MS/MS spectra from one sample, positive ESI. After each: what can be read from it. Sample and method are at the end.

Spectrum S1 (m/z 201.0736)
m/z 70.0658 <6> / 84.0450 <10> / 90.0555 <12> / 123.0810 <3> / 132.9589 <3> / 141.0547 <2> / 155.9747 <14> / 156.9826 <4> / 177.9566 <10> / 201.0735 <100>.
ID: Low-mass fragments fit 90.0555 C3H8NO2+, 84.0450 C4H6NO+, 70.0658 C4H8N+. Commonly read as 84.0450 (glutamate or glutamine fragment), 70.0658 (proline immonium), though other structures fit. RT 70 s.

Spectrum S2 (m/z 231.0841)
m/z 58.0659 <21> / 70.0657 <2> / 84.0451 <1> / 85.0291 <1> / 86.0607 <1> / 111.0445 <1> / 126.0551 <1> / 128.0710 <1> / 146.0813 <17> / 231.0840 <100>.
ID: Ion formula probably C8H16NaO6+. RT 56 s.

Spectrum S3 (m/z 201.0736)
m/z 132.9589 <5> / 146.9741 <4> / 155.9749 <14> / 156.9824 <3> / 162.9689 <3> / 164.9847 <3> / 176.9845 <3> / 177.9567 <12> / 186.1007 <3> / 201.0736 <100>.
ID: Unassigned. RT 56 s.

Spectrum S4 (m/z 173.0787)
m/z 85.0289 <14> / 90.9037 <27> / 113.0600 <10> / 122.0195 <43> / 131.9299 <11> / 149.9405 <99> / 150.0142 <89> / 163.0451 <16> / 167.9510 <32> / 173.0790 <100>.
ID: Ion formula probably C6H14NaO4+. The call may need more than this one scan. Some main peaks are unassigned, so the spectrum may be mixed. RT 70 s.

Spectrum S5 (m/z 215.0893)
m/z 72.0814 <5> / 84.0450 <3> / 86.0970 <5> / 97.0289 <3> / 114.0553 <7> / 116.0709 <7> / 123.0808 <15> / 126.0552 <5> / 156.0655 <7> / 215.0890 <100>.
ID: Low-mass fragments fit 84.0450 C4H6NO+, 72.0814 C4H10N+. Commonly read as 84.0450 (glutamate or glutamine fragment), though other structures fit. RT 84 s.

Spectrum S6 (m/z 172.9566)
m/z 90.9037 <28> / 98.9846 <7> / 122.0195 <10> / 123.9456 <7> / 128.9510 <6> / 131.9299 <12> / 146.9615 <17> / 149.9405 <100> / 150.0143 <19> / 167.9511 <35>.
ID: Reads as inorganic or metal-containing ion. Estimated probability 0.80. RT 46 s.

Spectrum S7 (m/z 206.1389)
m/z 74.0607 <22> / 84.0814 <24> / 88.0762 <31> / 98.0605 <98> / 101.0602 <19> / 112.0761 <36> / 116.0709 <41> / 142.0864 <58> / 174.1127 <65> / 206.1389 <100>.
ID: Ion C9H20NO4+, likely [M+H]+ of C9H19NO4; structure open. Estimated probability 0.86. RT 61 s.
Fragment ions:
- 206.1389 C9H20NO4+ precursor
- 174.1127 C8H16NO3+ (loss of CH4O)
- 142.0864 C7H12NO2+ (loss of C2H8O2)
- 116.0709 C5H10NO2+ (loss of C4H10O2)
- 112.0761 C6H10NO+ (loss of C3H10O3)
- 101.0602 C5H9O2+
- 98.0605 C5H8NO+
- 88.0762 C4H10NO+
- 84.0814 C5H10N+
- 74.0607 C3H8NO+

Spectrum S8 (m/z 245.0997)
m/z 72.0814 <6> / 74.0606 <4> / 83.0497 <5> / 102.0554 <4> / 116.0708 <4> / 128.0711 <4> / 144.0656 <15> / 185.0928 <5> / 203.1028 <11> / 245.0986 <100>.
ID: Low-mass fragments fit 128.0711 C6H10NO2+, 116.0708 C5H10NO2+, 102.0554 C4H8NO2+, 83.0497 C5H7O+, 74.0606 C3H8NO+, 72.0814 C4H10N+. RT 89 s.

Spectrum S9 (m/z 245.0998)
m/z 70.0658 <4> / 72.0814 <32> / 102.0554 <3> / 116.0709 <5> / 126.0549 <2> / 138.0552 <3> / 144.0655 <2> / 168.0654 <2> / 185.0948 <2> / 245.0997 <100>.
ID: Low-mass fragments fit 138.0552 C7H8NO2+, 126.0549 C6H8NO2+, 116.0709 C5H10NO2+, 102.0554 C4H8NO2+, 72.0814 C4H10N+. RT 61 s.

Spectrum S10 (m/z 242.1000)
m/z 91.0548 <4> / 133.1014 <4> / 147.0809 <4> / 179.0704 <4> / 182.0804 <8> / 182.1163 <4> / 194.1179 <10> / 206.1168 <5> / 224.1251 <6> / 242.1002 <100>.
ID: Ion formula probably C9H17NNaO5+. This scan alone may not settle the call. Estimated probability 0.80. RT 96 s.
Fragment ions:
- 242.1002 C9H17NNaO5+ precursor
- 91.0548 C7H7+

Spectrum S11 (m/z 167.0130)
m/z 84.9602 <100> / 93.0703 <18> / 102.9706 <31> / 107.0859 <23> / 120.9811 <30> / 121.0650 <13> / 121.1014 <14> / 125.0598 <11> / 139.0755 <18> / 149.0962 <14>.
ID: Reads as inorganic or metal-containing ion. This scan alone may not settle the call. Estimated probability 0.78. RT 51 s.

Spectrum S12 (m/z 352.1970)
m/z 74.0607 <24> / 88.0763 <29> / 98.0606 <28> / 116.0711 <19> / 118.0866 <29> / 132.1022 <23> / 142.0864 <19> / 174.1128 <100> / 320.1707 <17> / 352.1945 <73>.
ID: Precursor loses CH4O to 320.1707. Formula candidates: C15H30NO8+ 0.78. Under C15H30NO8+: fragments: 320.1707 C14H26NO7+, 174.1128 C8H16NO3+. RT 84 s.

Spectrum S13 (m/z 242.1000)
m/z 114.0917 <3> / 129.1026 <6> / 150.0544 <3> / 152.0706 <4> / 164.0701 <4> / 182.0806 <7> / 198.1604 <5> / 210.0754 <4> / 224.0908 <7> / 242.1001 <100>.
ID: Ion C9H17NNaO5+, likely [M+Na]+ of C9H17NO5; structure open. This ion alone may not settle the call. Estimated probability 0.93. RT 74 s.
Fragment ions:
- 242.1001 C9H17NNaO5+ precursor
- 224.0908 C9H15NNaO4+ (loss of H2O)
- 152.0706 C8H10NO2+ (loss of CH7NaO3)
- 114.0917 C6H12NO+

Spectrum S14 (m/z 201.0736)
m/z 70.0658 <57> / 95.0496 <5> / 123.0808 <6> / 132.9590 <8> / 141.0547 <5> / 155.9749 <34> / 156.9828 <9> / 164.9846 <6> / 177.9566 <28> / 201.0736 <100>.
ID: Low-mass fragments fit 70.0658 C4H8N+. Commonly read as 70.0658 (proline immonium), though other structures fit. RT 63 s.

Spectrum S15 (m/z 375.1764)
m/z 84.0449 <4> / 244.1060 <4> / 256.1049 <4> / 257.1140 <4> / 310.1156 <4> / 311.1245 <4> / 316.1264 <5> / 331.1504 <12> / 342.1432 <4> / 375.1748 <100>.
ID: Low-mass fragments fit 84.0449 C4H6NO+. Commonly read as 84.0449 (glutamate or glutamine fragment), though other structures fit. RT 95 s.

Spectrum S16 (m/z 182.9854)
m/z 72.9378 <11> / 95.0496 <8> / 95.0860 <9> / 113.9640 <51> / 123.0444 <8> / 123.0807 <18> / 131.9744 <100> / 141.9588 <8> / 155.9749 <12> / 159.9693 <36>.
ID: Likely iron adduct ion: FeC5H7N2O2+. This scan alone may not settle the call. Estimated probability 0.89. RT 81 s.

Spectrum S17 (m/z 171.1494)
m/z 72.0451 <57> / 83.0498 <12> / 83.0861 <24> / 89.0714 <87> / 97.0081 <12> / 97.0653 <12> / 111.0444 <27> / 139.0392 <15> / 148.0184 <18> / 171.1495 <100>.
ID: Ion C9H19N2O+, likely [M+H]+ of C9H18N2O; structure open. Estimated probability 0.88. RT 86 s.
Fragment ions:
- 171.1495 C9H19N2O+ precursor
- 97.0653 C6H9O+ (loss of C3H10N2)
- 89.0714 C3H9N2O+ (loss of C6H10)
- 83.0861 C6H11+ (loss of C3H8N2O)
- 83.0498 C5H7O+ (loss of C4H12N2)
- 72.0451 C3H6NO+ (loss of C6H13N)

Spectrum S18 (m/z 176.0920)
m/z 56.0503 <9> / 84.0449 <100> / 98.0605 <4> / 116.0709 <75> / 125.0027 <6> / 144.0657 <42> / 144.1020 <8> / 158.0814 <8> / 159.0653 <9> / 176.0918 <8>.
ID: [M+H]+ of C7H13NO4; best candidate, uncertain: dimethyl 2-aminopentanedioate, COC(=O)CCC(N)C(=O)OC. Estimated probability 0.70. RT 60 s.
Fragment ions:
- 176.0918 C7H14NO4+ precursor
- 159.0653 C7H11O4+ (loss of NH3)
- 158.0814 C7H12NO3+ (loss of H2O)
- 144.0657 C6H10NO3+ (loss of CH4O)
- 116.0709 C5H10NO2+ (loss of C2H4O2)
- 84.0449 C4H6NO+ (loss of C3H8O3)
- 56.0503 C3H6N+
Structure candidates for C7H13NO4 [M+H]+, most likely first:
- dimethyl 2-aminopentanedioate, COC(=O)CCC(N)C(=O)OC: 70%
- none of these: 30%

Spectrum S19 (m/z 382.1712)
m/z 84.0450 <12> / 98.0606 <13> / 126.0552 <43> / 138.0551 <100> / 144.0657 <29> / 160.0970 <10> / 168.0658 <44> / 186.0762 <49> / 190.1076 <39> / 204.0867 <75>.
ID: Tentatively alpha-Fucp-(1->3)-GlcpNAcOMe, COC1OC(CO)C(O)C(OC2OC(C)C(O)C(O)C2O)C1NC(C)=O or a related isomer (C15H27NO10, [M+H]+). Class: Organooxygen compounds. Estimated probability 0.51. RT 73 s.
Fragment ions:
- 204.0867 C8H14NO5+
- 190.1076 C8H16NO4+
- 186.0762 C8H12NO4+
- 168.0658 C8H10NO3+
- 160.0970 C7H14NO3+
- 144.0657 C6H10NO3+
- 138.0551 C7H8NO2+
- 126.0552 C6H8NO2+
- 98.0606 C5H8NO+
- 84.0450 C4H6NO+

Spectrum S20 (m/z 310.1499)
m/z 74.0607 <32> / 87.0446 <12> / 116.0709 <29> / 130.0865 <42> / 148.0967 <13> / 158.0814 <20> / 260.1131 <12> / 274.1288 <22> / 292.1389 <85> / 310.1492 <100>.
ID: Ion C12H24NO8+, likely [M+H]+ of C12H23NO8; structure open. Estimated probability 0.98. RT 49 s.
Fragment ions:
- 310.1492 C12H24NO8+ precursor
- 274.1288 C12H20NO6+ (loss of 2 H2O)
- 260.1131 C11H18NO6+ (loss of CH6O2)
- 158.0814 C7H12NO3+
- 148.0967 C6H14NO3+
- 130.0865 C6H12NO2+
- 116.0709 C5H10NO2+
- 87.0446 C4H7O2+
- 74.0607 C3H8NO+

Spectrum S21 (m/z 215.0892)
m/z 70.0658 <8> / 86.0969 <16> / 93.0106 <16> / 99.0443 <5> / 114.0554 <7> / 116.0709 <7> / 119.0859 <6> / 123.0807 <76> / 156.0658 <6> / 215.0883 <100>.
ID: Low-mass fragments fit 156.0658 C7H10NO3+, 70.0658 C4H8N+. RT 90 s.

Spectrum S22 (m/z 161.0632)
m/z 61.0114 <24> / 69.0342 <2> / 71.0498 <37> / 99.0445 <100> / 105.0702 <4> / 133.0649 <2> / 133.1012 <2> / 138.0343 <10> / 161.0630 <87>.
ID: Ion formula probably C7H13O2S+. Estimated probability 0.84. RT 54 s.
Fragment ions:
- 161.0630 C7H13O2S+ precursor
- 99.0445 C5H7O2+ (loss of C2H6S)
- 71.0498 C4H7O+ (loss of C3H6OS)
- 61.0114 C2H5S+
Structure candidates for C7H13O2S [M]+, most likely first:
- [(E)-4-methoxy-4-oxobut-2-enyl]-dimethylsulfanium, COC(=O)C=CC[S+](C)C: 10%
- C=C(C[S+](C)C)C(=O)OC (in silico): 5%
- CC(=O)C(=O)CC[S+](C)C (in silico): 4%
- none of these: 81%

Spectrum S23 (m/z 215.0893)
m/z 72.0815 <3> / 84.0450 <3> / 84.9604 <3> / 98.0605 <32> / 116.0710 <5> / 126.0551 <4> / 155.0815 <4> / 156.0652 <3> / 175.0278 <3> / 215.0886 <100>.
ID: Ion formula probably C8H16NaO5+. The call may need more than this one scan. RT 71 s.

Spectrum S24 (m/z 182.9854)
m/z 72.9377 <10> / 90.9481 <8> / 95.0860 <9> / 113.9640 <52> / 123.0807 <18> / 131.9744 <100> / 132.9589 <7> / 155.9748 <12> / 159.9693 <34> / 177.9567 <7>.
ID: Likely iron adduct ion: FeC5H7N2O2+. This scan alone may not settle the call. Estimated probability 0.89. RT 49 s.

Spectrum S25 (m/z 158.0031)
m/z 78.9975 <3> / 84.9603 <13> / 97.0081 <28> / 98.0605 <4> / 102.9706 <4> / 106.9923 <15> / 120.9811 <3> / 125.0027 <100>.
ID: Likely calcium adduct ion: CaC6H4N3+. Estimated probability 0.67. RT 47 s.

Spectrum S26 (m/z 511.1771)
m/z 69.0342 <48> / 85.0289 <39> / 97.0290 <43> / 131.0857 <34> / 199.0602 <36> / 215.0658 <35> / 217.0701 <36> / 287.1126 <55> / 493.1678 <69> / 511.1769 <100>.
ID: Precursor loses H2O to 493.1678. Low-mass fragments fit 131.0857 C10H11+, 97.0290 C5H5O2+, 85.0289 C4H5O2+, 69.0342 C4H5O+. RT 94 s.

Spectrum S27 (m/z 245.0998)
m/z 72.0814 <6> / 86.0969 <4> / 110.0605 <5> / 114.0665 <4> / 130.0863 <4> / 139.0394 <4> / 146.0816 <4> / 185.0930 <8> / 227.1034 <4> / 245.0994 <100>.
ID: Low-mass fragments fit 114.0665 C4H8N3O+, 110.0605 C6H8NO+, 86.0969 C5H12N+, 72.0814 C4H10N+. Commonly read as 86.0969 (leucine or isoleucine immonium), though other structures fit. RT 75 s.

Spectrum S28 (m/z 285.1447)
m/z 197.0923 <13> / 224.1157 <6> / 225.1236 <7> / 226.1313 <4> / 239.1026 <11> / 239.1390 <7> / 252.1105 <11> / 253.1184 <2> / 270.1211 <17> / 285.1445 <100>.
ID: [M+H]+ of C13H20N2O5, probably Palythene, CC=CNC1=C(OC)C(=NCC(=O)O)CC(O)(CO)C1. Estimated probability 0.76. RT 56 s.
Fragment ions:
- 285.1445 C13H21N2O5+ precursor
- 270.1211 C12H18N2O5+•
- 253.1184 C12H17N2O4+ (loss of CH4O)
- 252.1105 C12H16N2O4+•
- 239.1390 C12H19N2O3+ (loss of CH2O2)
- 239.1026 C11H15N2O4+ (loss of C2H6O)
- 226.1313 C11H18N2O3+•
- 225.1236 C11H17N2O3+ (*N=C1CC(O)(CO)CC(NC=CC)=C1OC)
- 224.1157 C11H16N2O3+•
- 197.0923 C9H13N2O3+ (loss of C4H8O2)
Structure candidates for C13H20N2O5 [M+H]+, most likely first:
- Palythene, CC=CNC1=C(OC)C(=NCC(=O)O)CC(O)(CO)C1: 76%
- none of these: 24%

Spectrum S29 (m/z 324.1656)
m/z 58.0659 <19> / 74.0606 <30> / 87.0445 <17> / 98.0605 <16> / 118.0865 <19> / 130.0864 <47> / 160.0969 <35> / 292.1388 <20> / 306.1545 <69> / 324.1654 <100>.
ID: Ion C13H26NO8+, likely [M+H]+ of C13H25NO8; structure open. Estimated probability 0.85. RT 51 s.
Fragment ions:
- 324.1654 C13H26NO8+ precursor
- 160.0969 C7H14NO3+
- 130.0864 C6H12NO2+
- 118.0865 C5H12NO2+
- 98.0605 C5H8NO+
- 87.0445 C4H7O2+
- 74.0606 C3H8NO+
- 58.0659 C3H8N+

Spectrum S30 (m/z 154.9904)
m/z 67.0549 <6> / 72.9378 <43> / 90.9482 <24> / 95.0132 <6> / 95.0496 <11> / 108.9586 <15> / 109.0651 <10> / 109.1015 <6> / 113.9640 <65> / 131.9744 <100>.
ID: Reads as inorganic or metal-containing ion. Estimated probability 0.80. RT 77 s.

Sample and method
Source given for the study: dissolved organic matter
Instrument: Q Exactive Plus
Preparation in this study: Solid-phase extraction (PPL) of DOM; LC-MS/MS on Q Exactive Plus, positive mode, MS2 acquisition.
Run details: material: dissolved organic matter, PPL extract
Study: NIOZ data for DOM interlaboratory study
Tags: NIOZ DOM interlaboratory study data
